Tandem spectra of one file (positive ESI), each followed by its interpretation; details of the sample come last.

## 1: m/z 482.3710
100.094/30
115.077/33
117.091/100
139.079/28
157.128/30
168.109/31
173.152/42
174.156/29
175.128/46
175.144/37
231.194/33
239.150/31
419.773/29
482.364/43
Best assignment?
No annotation. Observed at 500 s.

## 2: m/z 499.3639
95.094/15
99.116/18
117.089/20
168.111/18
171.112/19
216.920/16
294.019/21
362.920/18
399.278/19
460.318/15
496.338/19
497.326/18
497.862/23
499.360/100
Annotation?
By mass alone: 99.116 C7H15+. Observed at 503 s.

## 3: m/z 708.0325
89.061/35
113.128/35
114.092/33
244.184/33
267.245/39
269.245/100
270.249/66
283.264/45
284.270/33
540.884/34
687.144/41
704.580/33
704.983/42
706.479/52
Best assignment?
By mass alone: 114.092 C6H12NO+, 89.061 C4H9O2+. Observed at 593 s.

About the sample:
Organism or sample type: Homo sapiens
Acquired on: maXis
Clinical group: healthy
Treatment: personal products resumed
Method: C18 positive ESI, maXis Q-TOF
Time: week 8.5
Material: skin swab, Arm
Dataset: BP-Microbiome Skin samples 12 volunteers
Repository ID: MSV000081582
